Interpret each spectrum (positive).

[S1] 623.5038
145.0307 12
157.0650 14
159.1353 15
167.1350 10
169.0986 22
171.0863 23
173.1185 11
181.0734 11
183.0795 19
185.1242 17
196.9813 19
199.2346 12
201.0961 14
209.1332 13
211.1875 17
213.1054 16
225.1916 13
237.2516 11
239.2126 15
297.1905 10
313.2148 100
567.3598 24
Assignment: Ion formula probably C41H67O4+. This scan alone may not settle the call. Much of the strong signal is not assigned to this ion. Retention 737 s.

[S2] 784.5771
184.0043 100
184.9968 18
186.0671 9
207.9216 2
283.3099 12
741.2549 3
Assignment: Tentatively the lipid PC 36:4 (C44H80NO8P, [M+H]+). The selected precursor is its M+2 isotope peak. Estimated probability 0.59. Retention 823 s.

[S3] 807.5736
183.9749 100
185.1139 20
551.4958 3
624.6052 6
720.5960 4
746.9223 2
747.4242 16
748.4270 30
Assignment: Ion formula probably C46H81NO8P+. The selected precursor is its M+1 isotope peak. Retention 847 s.

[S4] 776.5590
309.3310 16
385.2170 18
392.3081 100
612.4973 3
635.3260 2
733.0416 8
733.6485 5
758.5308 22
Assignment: Ion formula probably C45H79NO7P+. This scan alone may not settle the call. Estimated probability 0.73. Retention 877 s.

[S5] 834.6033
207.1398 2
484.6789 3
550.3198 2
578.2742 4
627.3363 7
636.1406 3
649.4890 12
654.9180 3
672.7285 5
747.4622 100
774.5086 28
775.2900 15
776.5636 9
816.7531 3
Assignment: Ion formula probably C46H86NNaO8P+. Another ion of the same compound would help confirm this. Much of the strong signal is not assigned to this ion. Retention 887 s.

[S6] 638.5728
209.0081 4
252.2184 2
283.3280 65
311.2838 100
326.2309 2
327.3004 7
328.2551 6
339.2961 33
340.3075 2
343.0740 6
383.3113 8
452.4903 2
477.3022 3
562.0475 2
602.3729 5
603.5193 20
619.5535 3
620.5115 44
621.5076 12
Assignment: Ion formula probably C39H76NO5+. Much of the strong signal is not assigned to this ion. Retention 912 s.

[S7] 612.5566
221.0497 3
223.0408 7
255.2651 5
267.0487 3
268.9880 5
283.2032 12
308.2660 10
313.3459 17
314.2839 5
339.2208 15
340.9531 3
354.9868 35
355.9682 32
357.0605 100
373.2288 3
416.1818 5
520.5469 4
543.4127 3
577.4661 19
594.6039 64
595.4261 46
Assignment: Ion formula probably C37H74NO5+. This scan alone may not settle the call. Much of the strong signal is not assigned to this ion. Retention 935 s.

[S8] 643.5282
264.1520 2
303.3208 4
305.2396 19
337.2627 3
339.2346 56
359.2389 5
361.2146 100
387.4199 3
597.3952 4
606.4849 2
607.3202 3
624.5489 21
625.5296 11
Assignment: Ion formula probably C41H71O5+. Another ion of the same compound would help confirm this. Much of the strong signal is not assigned to this ion. Retention 973 s.

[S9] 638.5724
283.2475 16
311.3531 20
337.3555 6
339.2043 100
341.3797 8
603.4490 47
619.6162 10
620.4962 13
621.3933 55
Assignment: Ion formula probably C39H76NO5+. This scan alone may not settle the call. Much of the strong signal is not assigned to this ion. Retention 981 s.

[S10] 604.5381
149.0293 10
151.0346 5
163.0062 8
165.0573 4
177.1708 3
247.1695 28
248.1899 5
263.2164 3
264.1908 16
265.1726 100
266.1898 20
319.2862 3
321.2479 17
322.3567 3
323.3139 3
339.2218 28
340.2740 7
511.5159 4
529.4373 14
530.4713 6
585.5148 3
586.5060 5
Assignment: Ion formula probably C39H71O4+. The selected precursor is its M+1 isotope peak. Retention 993 s.

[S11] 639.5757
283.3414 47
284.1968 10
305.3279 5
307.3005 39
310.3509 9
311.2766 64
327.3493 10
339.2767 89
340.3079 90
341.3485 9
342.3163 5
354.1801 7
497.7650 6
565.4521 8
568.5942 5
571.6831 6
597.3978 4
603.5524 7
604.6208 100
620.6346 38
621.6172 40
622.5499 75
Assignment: Ion formula probably C39H76NO5+. The selected precursor is its M+1 isotope peak. Retention 1011 s.

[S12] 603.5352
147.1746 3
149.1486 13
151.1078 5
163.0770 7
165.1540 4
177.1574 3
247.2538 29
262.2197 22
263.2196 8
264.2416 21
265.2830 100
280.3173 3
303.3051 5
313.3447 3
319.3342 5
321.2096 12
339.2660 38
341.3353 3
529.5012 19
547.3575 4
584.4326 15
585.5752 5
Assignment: Ion formula probably C39H71O4+. Much of the strong signal is not assigned to this ion. Retention 1023 s.

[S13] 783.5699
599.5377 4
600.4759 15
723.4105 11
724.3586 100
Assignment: Ion formula probably C44H81NO8P+. The selected precursor is its M+1 isotope peak. Retention 1034 s.

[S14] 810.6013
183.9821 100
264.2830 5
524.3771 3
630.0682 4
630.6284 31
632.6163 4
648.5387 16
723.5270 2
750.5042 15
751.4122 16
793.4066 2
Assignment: Ion formula probably C46H85NO8P+. Much of the strong signal is not assigned to this ion. Retention 1036 s.

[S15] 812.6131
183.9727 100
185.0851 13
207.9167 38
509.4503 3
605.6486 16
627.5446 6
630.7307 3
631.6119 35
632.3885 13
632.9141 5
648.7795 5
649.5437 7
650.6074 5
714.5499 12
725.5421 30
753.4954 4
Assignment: Ion formula probably C46H87NO8P+. This scan alone may not settle the call. Much of the strong signal is not assigned to this ion. Retention 1037 s.

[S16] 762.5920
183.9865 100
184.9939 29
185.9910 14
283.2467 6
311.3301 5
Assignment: Ion formula probably C42H83NO8P+. The selected precursor is its M+2 isotope peak. Retention 1052 s.

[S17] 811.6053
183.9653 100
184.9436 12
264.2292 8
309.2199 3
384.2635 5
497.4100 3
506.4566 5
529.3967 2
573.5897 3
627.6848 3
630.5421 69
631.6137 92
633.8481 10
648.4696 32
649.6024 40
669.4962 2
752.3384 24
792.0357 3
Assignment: Tentatively the lipid PC 38:4 (C46H84NO8P, [M+H]+). The selected precursor is its M+1 isotope peak. Estimated probability 0.61. Retention 1053 s.

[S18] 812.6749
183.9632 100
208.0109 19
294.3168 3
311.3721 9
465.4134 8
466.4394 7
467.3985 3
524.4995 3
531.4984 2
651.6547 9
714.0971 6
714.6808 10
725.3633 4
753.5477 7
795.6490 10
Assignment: Ion formula probably C51H90NO6+. This scan alone may not settle the call. Much of the strong signal is not assigned to this ion. Retention 1128 s.

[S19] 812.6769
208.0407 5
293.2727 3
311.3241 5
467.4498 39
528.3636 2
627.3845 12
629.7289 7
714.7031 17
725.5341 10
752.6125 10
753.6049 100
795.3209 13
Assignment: Ion formula probably C51H90NO6+. This scan alone may not settle the call. Estimated probability 0.72. Retention 1201 s.
Peak formulas, by exact mass: 752.6125 C48H82NO5+ (C3H8O lost); 753.6049 C48H81O6+ (C3H9N lost)

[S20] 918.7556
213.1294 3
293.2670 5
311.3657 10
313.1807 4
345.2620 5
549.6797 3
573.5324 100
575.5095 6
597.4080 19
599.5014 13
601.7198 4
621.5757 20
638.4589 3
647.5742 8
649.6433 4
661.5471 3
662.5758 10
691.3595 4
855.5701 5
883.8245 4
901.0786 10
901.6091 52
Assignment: Ion formula probably C59H100NO6+. Likely class: Glycerolipids. Estimated probability 0.74. Retention 1224 s.
Peak formulas, by exact mass: 311.3657 C22H47+; 345.2620 C19H37O5+; 599.5014 C39H67O4+; 621.5757 C40H77O4+; 647.5742 C45H75O2+; 662.5758 C41H76NO5+

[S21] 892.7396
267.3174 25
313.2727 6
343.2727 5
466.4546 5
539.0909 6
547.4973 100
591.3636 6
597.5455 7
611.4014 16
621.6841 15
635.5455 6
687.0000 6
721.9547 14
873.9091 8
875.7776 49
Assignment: Ion formula probably C57H98NO6+. Retention 1231 s.
Peak formulas, by exact mass: 313.2727 C19H37O3+; 547.4973 C32H67O6+; 597.5455 C37H73O5+; 635.5455 C43H71O3+

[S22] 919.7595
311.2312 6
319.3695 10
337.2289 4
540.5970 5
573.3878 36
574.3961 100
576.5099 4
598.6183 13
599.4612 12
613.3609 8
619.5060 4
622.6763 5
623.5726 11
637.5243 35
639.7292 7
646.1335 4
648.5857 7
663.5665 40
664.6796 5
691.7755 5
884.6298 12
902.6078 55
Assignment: Ion formula probably C59H100NO6+. Retention 1235 s.

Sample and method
Species: Mus musculus
Acquired on: LTQ-FT Thermo Scientific
Study design: Lipid droplets were isolated from hepatocytes of mice that were fed normal chow, fasted, or fed a high-fat diet. Lipidomic profiles of triacylglycerols and phospholipids were compared to see how nutritional stress changes the lipid droplet lipidome.
Method: TG positive mode LC-MS, LTQ ion trap
Treatment: fed high-fat diet
Genotype: wild type
Material: hepatocyte lipid droplets
Title: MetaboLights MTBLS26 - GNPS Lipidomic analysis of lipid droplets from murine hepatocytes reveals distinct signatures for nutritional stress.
